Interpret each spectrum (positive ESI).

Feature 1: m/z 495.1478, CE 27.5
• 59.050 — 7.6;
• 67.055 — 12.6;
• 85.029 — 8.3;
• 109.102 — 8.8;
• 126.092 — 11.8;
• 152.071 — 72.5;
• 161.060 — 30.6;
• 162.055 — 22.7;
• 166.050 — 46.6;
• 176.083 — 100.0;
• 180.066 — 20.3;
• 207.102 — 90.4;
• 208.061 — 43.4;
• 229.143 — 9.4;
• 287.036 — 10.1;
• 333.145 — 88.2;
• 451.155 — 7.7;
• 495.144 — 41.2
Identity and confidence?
Fragments with one fitting formula: 152.071 C8H10NO2+, 126.092 C7H12NO+, 109.102 C8H13+, 85.029 C4H5O2+.

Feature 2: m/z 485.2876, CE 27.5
• 55.055 — 3.5;
• 57.034 — 7.2 = C3H5O+;
• 57.071 — 22.8 = C4H9+;
• 67.055 — 7.6 = C5H7+;
• 69.071 — 4.8 = C5H9+;
• 71.086 — 17.4 = C5H11+;
• 81.070 — 7.4 = C6H9+;
• 83.086 — 4.6 = C6H11+;
• 85.102 — 9.2 = C6H13+;
• 89.060 — 2.6;
• 95.086 — 6.6 = C7H11+;
• 97.102 — 2.4;
• 98.985 — 4.6 = H4O4P+;
• 109.101 — 5.6 = C8H13+;
• 123.117 — 2.3;
• 155.010 — 3.7;
• 313.274 — 100.0 = C19H37O3+;
• 449.265 — 3.6
Which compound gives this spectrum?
A weak lead: LPG 16:0, C22H45O9P, [M+H]+.

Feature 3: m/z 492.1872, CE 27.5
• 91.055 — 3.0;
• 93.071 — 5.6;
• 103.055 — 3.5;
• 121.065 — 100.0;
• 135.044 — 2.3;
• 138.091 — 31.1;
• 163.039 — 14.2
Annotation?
Tentative formulas, best first: C24H30NO10+ 0.87. Top candidate: [M+NH4]+ of C24H26O10. Assuming C24H30NO10+: peaks explained: 163.039 C9H7O3+, 121.065 C8H9O+, 93.071 C7H9+.

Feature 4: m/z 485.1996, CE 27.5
• 67.055 — 0.9 = C5H7+;
• 79.055 — 0.5 = C6H7+;
• 81.071 — 1.0 = C6H9+;
• 91.055 — 0.8 = C7H7+;
• 93.070 — 0.5 = C7H9+;
• 95.086 — 0.6 = C7H11+;
• 105.070 — 0.8 = C8H9+;
• 107.086 — 0.8 = C8H11+;
• 109.101 — 0.6 = C8H13+;
• 119.086 — 1.0 = C9H11+;
• 133.101 — 0.5 = C10H13+;
• 145.101 — 0.7 = C11H13+;
• 147.044 — 0.8 = C9H7O2+;
• 163.039 — 1.0 = C9H7O3+;
• 184.074 — 0.6;
• 256.163 — 0.6;
• 323.147 — 8.0 = C15H24NaO6+;
• 485.200 — 100.0 = C21H34NaO11+ precursor
What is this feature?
Tentative composition C21H34NaO11+.

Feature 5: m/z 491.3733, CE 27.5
• 81.071 — 76.0 = C6H9+;
• 93.070 — 58.4 = C7H9+;
• 95.086 — 100.0 = C7H11+;
• 105.070 — 49.2 = C8H9+;
• 107.086 — 90.1 = C8H11+;
• 109.102 — 62.6 = C8H13+;
• 119.086 — 63.7 = C9H11+;
• 121.102 — 66.4 = C9H13+;
• 133.101 — 54.7 = C10H13+;
• 135.081 — 40.7 = C9H11O+;
• 135.117 — 63.2 = C10H15+;
• 145.101 — 38.5 = C11H13+;
• 147.117 — 40.7 = C11H15+;
• 159.117 — 47.0 = C12H15+;
• 175.148 — 39.9 = C13H19+;
• 425.342 — 39.2 = C29H45O2+ loss of CH6O3;
• 437.342 — 64.0 = C30H45O2+ loss of 3 H2O;
• 455.352 — 71.8 = C30H47O3+ loss of 2 H2O
Identity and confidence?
Ion C30H51O5+, likely [M+H]+ of C30H50O5; structure open.

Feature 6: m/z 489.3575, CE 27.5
• 81.071 — 51.1 = C6H9+;
• 93.070 — 44.2 = C7H9+;
• 95.086 — 51.8 = C7H11+;
• 105.070 — 66.1 = C8H9+;
• 107.086 — 71.1 = C8H11+;
• 119.086 — 88.9 = C9H11+;
• 121.101 — 38.5 = C9H13+;
• 131.086 — 54.4 = C10H11+;
• 133.101 — 58.4 = C10H13+;
• 145.101 — 52.5 = C11H13+;
• 147.117 — 79.9 = C11H15+;
• 159.117 — 39.7 = C12H15+;
• 187.148 — 56.5 = C14H19+;
• 189.164 — 100.0 = C14H21+;
• 201.164 — 93.9 = C15H21+;
• 205.159 — 56.0 = C14H21O+;
• 407.331 — 48.7 = C29H43O+ loss of CH6O4;
• 453.337 — 50.6 = C30H45O3+ loss of 2 H2O
Annotation?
[M+H]+ of C30H48O5; probably euscaphic acid, CC1CCC2(C(=O)O)CCC3(C)C(=CCC4C5(C)CC(O)C(O)C(C)(C)C5CCC43C)C2C1(C)O or a near isomer. Likely class: Prenol lipids.
Possible structures for C30H48O5 [M+H]+ (probability): euscaphic acid, CC1CCC2(C(=O)O)CCC3(C)C(=CCC4C5(C)CC(O)C(O)C(C)(C)C5CCC43C)C2C1(C)O: 48% | arjunic acid, CC1(C)CCC2(C(=O)O)CCC3(C)C(=CCC4C5(C)CC(O)C(O)C(C)(C)C5CCC43C)C2C1O: 7% | CC(C(=O)O)C1(O)CCC2C3=CCC4C5(C)CC(O)C(O)C(C)(C)C5CCC4(C)C3(C)CCC21C: 4% | CC1(C)CCC2(C(=O)O)CCC3(C)C(=CCC4C5(C)CC(O)C(O)C(C)(C)C5CCC43C)C2(O)C1: 4% | something else: 37%

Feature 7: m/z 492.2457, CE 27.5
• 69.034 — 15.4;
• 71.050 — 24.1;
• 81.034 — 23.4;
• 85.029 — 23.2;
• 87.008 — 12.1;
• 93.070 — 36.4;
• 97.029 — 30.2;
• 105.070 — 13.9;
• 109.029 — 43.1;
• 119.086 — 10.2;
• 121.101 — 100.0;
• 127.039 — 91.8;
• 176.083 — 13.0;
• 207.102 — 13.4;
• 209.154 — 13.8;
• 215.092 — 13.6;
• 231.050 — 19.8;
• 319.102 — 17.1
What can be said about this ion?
Fragments with one fitting formula: 127.039 C6H7O3+, 121.101 C9H13+, 119.086 C9H11+, 109.029 C6H5O2+, 105.070 C8H9+, 97.029 C5H5O2+, 93.070 C7H9+, 87.008 C3H3O3+, 85.029 C4H5O2+, 81.034 C5H5O+.

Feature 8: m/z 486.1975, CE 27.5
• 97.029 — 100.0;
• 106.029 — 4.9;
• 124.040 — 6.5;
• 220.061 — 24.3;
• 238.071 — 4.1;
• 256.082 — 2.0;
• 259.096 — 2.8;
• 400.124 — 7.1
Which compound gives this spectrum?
Tentative formulas, best first: C22H32NO11+ 0.90. Top candidate: [M+NH4]+ of C22H28O11. Assuming C22H32NO11+: peaks explained: 400.124 C17H22NO10+, 238.071 C11H12NO5+, 220.061 C11H10NO4+, 97.029 C5H5O2+.

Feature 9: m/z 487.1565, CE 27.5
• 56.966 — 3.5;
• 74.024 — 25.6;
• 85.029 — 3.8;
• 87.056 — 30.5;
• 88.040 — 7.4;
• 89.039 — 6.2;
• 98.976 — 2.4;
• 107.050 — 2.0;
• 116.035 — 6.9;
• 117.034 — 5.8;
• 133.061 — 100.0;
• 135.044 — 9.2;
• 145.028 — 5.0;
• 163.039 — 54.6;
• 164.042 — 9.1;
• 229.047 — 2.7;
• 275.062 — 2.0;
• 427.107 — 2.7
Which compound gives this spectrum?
Fragments with one fitting formula: 116.035 C4H6NO3+, 88.040 C3H6NO2+, 87.056 C3H7N2O+.

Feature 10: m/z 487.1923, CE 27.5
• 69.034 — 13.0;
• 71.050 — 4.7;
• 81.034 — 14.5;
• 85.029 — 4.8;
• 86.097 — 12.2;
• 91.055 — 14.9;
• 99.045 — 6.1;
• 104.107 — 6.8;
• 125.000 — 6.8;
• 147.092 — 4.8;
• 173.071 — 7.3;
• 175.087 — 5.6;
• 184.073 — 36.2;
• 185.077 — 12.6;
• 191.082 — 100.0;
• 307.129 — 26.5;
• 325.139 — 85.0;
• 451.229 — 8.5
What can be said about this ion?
Mass differences fit C6H10O5 to 325.139, C6H12O6 to 307.129. Fragments with one fitting formula: 104.107 C5H14NO+, 86.097 C5H12N+. Tentative formulas, best first: C21H31N2O11+ 0.46.

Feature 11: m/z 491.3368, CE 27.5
• 55.055 — 4.3 = C4H7+;
• 67.055 — 9.3 = C5H7+;
• 79.055 — 8.2 = C6H7+;
• 81.071 — 9.8 = C6H9+;
• 91.055 — 5.1 = C7H7+;
• 93.070 — 7.7 = C7H9+;
• 95.086 — 5.5 = C7H11+;
• 107.050 — 7.3 = C7H7O+;
• 109.102 — 7.5 = C8H13+;
• 119.086 — 5.0 = C9H11+;
• 121.065 — 5.6 = C8H9O+;
• 121.101 — 4.0 = C9H13+;
• 123.117 — 7.0 = C9H15+;
• 137.096 — 12.2 = C9H13O+;
• 165.091 — 100.0 = C10H13O2+;
• 367.227 — 5.5;
• 385.237 — 5.3;
• 459.274 — 17.9
Best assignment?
Ion C29H47O6+, likely [M+H]+ of C29H46O6; structure open. Likely class: Prenol lipids.
Possible structures for C29H46O6 [M+H]+ (probability): Cc1c(C)c2c(c(C)c1O)CCC(C)(CCCC(C)CCCC(C)CCCC(C(=O)O)C(=O)O)O2 (in silico): 9% | Cc1c(C)c2c(c(C)c1O)CCC(C)(CCCC(C)CCCC(CCCC(C)C(=O)O)C(=O)O)O2 (in silico): 4% | Cc1c(C)c2c(c(C)c1O)CCC(C)(CCCC(CCCC(C)CCCC(C)C(=O)O)C(=O)O)O2 (in silico): 3% | something else: 84%

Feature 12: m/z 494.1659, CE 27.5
• 69.034 — 4.6 = C4H5O+;
• 78.035 — 2.8;
• 81.034 — 3.7;
• 85.029 — 8.6 = C4H5O2+;
• 87.008 — 2.6;
• 96.045 — 100.0 = C5H6NO+;
• 97.029 — 2.5;
• 109.029 — 6.2 = C6H5O2+;
• 127.039 — 6.6 = C6H7O3+;
• 145.049 — 2.1;
• 246.113 — 6.6 = C14H16NO3+;
• 494.166 — 11.6 = C23H28NO11+ precursor
What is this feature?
Tentative composition C23H28NO11+.

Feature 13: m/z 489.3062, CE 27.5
• 57.034 — 27.5 = C3H5O+;
• 57.071 — 90.6 = C4H9+;
• 67.055 — 42.0 = C5H7+;
• 71.014 — 37.3 = C3H3O2+;
• 71.086 — 72.7 = C5H11+;
• 73.029 — 43.9 = C3H5O2+;
• 81.071 — 51.2 = C6H9+;
• 83.086 — 34.3 = C6H11+;
• 85.029 — 91.1 = C4H5O2+;
• 85.102 — 42.5 = C6H13+;
• 95.086 — 64.2 = C7H11+;
• 97.029 — 35.4 = C5H5O2+;
• 109.102 — 39.2 = C8H13+;
• 113.024 — 43.0 = C5H5O3+;
• 141.018 — 32.3 = C6H5O4+;
• 239.237 — 73.1 = C16H31O+;
• 313.274 — 100.0 = C19H37O3+;
• 489.299 — 35.8
Which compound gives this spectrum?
Tentative composition C25H45O9+.

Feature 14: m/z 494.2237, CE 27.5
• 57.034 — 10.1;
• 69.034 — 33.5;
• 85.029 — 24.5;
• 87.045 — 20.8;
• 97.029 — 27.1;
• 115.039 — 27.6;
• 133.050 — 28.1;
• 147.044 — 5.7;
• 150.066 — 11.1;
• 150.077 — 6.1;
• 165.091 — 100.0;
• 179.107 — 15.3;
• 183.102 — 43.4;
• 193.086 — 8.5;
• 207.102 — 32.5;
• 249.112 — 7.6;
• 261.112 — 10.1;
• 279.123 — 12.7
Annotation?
Fragments with one fitting formula: 150.077 C5H12NO4+, 133.050 C5H9O4+, 115.039 C5H7O3+, 97.029 C5H5O2+, 87.045 C4H7O2+, 85.029 C4H5O2+.

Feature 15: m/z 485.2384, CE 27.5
• 69.034 — 14.7 = C4H5O+;
• 69.071 — 10.2 = C5H9+;
• 85.029 — 10.2 = C4H5O2+;
• 97.029 — 10.8 = C5H5O2+;
• 107.086 — 9.9 = C8H11+;
• 123.044 — 53.4 = C7H7O2+;
• 131.086 — 8.8 = C10H11+;
• 135.081 — 12.6 = C9H11O+;
• 139.039 — 67.6 = C7H7O3+;
• 147.044 — 15.6 = C9H7O2+;
• 153.055 — 100.0 = C8H9O3+;
• 163.039 — 14.0 = C9H7O3+;
• 165.055 — 11.8 = C9H9O3+;
• 173.133 — 20.3 = C13H17+;
• 191.034 — 13.0 = C10H7O4+;
• 191.143 — 63.2 = C13H19O+;
• 195.065 — 34.5 = C10H11O4+;
• 291.086 — 30.1
Identity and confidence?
Tentative composition C24H37O10+.

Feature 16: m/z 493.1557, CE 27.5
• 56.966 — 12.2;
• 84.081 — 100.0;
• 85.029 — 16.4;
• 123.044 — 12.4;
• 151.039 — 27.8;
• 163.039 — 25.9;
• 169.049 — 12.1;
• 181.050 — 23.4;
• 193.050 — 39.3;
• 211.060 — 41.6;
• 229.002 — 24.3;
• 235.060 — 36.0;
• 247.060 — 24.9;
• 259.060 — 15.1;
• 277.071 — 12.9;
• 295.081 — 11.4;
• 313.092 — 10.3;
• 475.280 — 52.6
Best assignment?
Mass differences fit C6H12O6 to 313.092, C12H20O10 to 169.049. Fragments with one fitting formula: 123.044 C7H7O2+, 85.029 C4H5O2+, 84.081 C5H10N+. Commonly read as 84.081 (lysine or pipecolate immonium), though other structures fit.

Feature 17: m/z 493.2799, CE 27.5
• 67.055 — 39.5 = C5H7+;
• 79.055 — 44.4 = C6H7+;
• 81.034 — 100.0 = C5H5O+;
• 81.071 — 34.3 = C6H9+;
• 91.055 — 34.1 = C7H7+;
• 93.070 — 42.3 = C7H9+;
• 95.050 — 30.2 = C6H7O+;
• 107.086 — 29.4 = C8H11+;
• 119.086 — 27.5 = C9H11+;
• 135.117 — 27.3 = C10H15+;
• 163.112 — 34.4 = C11H15O+;
• 193.123 — 32.3 = C12H17O2+;
• 211.133 — 26.7 = C12H19O3+;
• 227.128 — 66.0 = C12H19O4+;
• 267.159 — 78.1 = C15H23O4+;
• 283.154 — 46.9 = C15H23O5+;
• 475.269 — 79.2 = C27H39O7+ loss of H2O;
• 493.280 — 63.1 = C27H41O8+ precursor
Identity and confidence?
Tentative composition C27H41O8+.

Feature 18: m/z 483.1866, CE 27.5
• 69.071 — 16.4 = C5H9+;
• 79.055 — 20.2 = C6H7+;
• 81.071 — 6.3 = C6H9+;
• 97.065 — 50.6 = C6H9O+;
• 105.070 — 8.2 = C8H9+;
• 135.044 — 6.0 = C8H7O2+;
• 145.101 — 7.9 = C11H13+;
• 161.023 — 10.3 = C9H5O3+;
• 163.039 — 39.9 = C9H7O3+;
• 173.024 — 78.6;
• 177.055 — 6.9 = C10H9O3+;
• 191.034 — 10.1 = C10H7O4+;
• 215.070 — 76.2 = C13H11O3+;
• 215.106 — 6.3 = C14H15O2+;
• 241.086 — 40.9 = C15H13O3+;
• 259.097 — 74.2 = C15H15O4+;
• 273.112 — 100.0 = C16H17O4+;
• 291.122 — 6.3
Best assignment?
Ion C23H31O11+, likely [M+H]+ of C23H30O11; structure open.

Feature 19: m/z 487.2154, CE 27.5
• 59.050 — 0.8 = C3H7O+;
• 70.066 — 0.8;
• 85.029 — 1.0 = C4H5O2+;
• 93.070 — 0.7 = C7H9+;
• 97.029 — 0.9 = C5H5O2+;
• 97.065 — 0.8 = C6H9O+;
• 135.044 — 0.9 = C8H7O2+;
• 145.028 — 0.8 = C9H5O2+;
• 151.039 — 0.9 = C8H7O3+;
• 163.039 — 5.6 = C9H7O3+;
• 203.053 — 0.9 = C6H12NaO6+;
• 260.101 — 0.8;
• 275.075 — 1.1 = C9H16NaO8+;
• 325.162 — 0.9 = C15H26NaO6+;
• 335.095 — 9.5 = C11H20NaO10+;
• 344.221 — 0.7;
• 355.173 — 4.6 = C16H28NaO7+;
• 487.215 — 100.0 = C21H36NaO11+ precursor
Best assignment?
Ion C21H36NaO11+, likely [M+Na]+ of C21H36O11; structure open. Likely class: Prenol lipids.

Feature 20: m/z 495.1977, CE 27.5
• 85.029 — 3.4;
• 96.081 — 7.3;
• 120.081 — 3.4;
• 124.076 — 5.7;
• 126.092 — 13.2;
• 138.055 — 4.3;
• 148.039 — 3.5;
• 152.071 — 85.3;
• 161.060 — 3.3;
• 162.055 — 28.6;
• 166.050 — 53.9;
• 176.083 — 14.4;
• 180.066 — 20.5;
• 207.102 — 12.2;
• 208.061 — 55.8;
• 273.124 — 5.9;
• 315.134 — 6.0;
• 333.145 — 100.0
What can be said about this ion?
Mass differences fit C6H10O5 to 333.145. Tentative formulas, best first: C23H31N2O10+ 0.68. Assuming C23H31N2O10+: fragments: 333.145 C17H21N2O5+, 315.134 C17H19N2O4+, 273.124 C15H17N2O3+, 208.061 C10H10NO4+, 207.102 C12H15O3+, 180.066 C9H10NO3+, 166.050 C8H8NO3+, 162.055 C9H8NO2+, 152.071 C8H10NO2+, 138.055 C7H8NO2+, 126.092 C7H12NO+, 124.076 C7H10NO+, 96.081 C6H10N+.

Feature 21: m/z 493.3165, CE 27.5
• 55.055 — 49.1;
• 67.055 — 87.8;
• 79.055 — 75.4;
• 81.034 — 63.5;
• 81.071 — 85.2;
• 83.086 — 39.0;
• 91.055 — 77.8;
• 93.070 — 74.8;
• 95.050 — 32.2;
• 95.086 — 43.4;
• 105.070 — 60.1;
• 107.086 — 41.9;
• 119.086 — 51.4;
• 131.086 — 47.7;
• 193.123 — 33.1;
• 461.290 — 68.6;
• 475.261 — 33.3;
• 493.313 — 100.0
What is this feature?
Mass differences fit CH4O to 461.290. Fragments with one fitting formula: 131.086 C10H11+, 119.086 C9H11+, 107.086 C8H11+, 105.070 C8H9+, 95.086 C7H11+, 95.050 C6H7O+, 93.070 C7H9+, 91.055 C7H7+, 83.086 C6H11+, 81.071 C6H9+, 81.034 C5H5O+. Commonly read as 91.055 (benzyl or tropylium), though other structures fit.

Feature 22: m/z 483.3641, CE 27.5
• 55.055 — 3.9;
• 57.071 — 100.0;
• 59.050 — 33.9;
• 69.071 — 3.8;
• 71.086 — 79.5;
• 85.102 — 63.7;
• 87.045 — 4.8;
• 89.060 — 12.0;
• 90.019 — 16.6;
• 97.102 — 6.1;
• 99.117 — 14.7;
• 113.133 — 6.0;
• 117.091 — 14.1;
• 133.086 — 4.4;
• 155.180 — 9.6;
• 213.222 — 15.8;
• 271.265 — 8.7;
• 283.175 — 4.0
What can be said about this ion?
Fragments with one fitting formula: 155.180 C11H23+, 117.091 C6H13O2+, 113.133 C8H17+, 99.117 C7H15+, 97.102 C7H13+, 89.060 C4H9O2+, 85.102 C6H13+.

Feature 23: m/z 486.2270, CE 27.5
• 67.055 — 30.4 = C5H7+;
• 76.022 — 64.1 = C2H6NS+;
• 81.071 — 33.8 = C6H9+;
• 84.045 — 19.9 = C4H6NO+;
• 93.070 — 15.5 = C7H9+;
• 95.086 — 48.2 = C7H11+;
• 97.065 — 16.7 = C6H9O+;
• 105.070 — 15.9 = C8H9+;
• 109.102 — 31.6 = C8H13+;
• 116.017 — 21.0 = C4H6NOS+;
• 119.086 — 16.5 = C9H11+;
• 151.148 — 19.2 = C11H19+;
• 162.022 — 40.9 = C5H8NO3S+;
• 179.049 — 100.0;
• 179.143 — 27.3 = C12H19O+;
• 259.097 — 27.4;
• 308.090 — 18.5 = C15H16O7+•;
• 339.174 — 17.9 = C17H27N2O3S+
Best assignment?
Ion C22H36N3O7S+, likely [M+H]+ of C22H35N3O7S; structure open. Likely class: Carboxylic acids and derivatives.
Possible structures for C22H35N3O7S [M+H]+ (probability): CCCCCCCC=CC=CC(=O)NC(CCC(=O)NC(CS)C(=O)NCC(=O)O)C(=O)O (in silico): 11% | CCCCCC=CC=CC(CC=O)SCC(NC(=O)CCC(N)C(=O)O)C(=O)NCC(=O)O (in silico): 3% | something else: 86%

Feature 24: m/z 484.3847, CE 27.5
• 57.071 — 52.7 = C4H9+;
• 59.050 — 18.8 = C3H7O+;
• 70.104 — 6.6;
• 71.086 — 100.0 = C5H11+;
• 85.102 — 52.4 = C6H13+;
• 87.045 — 4.9 = C4H7O2+;
• 89.060 — 73.2 = C4H9O2+;
• 103.076 — 6.2 = C5H11O2+;
• 127.148 — 8.5 = C9H19+;
• 133.086 — 48.7 = C6H13O3+;
• 177.112 — 31.3 = C8H17O4+;
• 185.190 — 9.4 = C12H25O+;
• 221.138 — 4.1 = C10H21O5+;
• 229.216 — 4.0 = C14H29O2+;
• 283.175 — 27.8 = C12H27O7+;
• 323.207 — 4.0;
• 327.202 — 4.9 = C14H31O8+;
• 467.359 — 14.1 = C24H51O8+ loss of NH3
What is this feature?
Tentatively CCCCCCCCCCOCCOCCOCCOCCOCCOCCOCCO or a related isomer (C24H50O8, [M+NH4]+). Likely class: Organooxygen compounds.
Possible structures for C24H50O8 [M+NH4]+ (probability): CCCCCCCCCCOCCOCCOCCOCCOCCOCCOCCO: 64% | something else: 36%

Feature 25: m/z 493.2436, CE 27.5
• 71.050 — 78.6 = C4H7O+;
• 81.071 — 20.5 = C6H9+;
• 85.029 — 100.0 = C4H5O2+;
• 91.055 — 20.1 = C7H7+;
• 105.071 — 18.7 = C8H9+;
• 111.044 — 30.0 = C6H7O2+;
• 117.070 — 16.4 = C9H9+;
• 129.055 — 20.6 = C6H9O3+;
• 131.086 — 24.7 = C10H11+;
• 145.101 — 15.9 = C11H13+;
• 267.175 — 26.8 = C19H23O+;
• 285.186 — 51.0 = C19H25O2+;
• 297.186 — 20.4 = C20H25O2+;
• 329.175 — 37.5 = C20H25O4+;
• 359.186 — 18.2 = C21H27O5+;
• 395.225 — 18.1;
• 413.236 — 40.2;
• 439.212 — 26.6 = C26H31O6+ loss of 3 H2O
What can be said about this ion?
Tentative composition C26H37O9+.

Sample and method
Organism listed for the study: Coffea arabica
MS platform: Q Exactive
Project: Reference metabolome of Coffea arabica, several tissues, redundant spectra removed
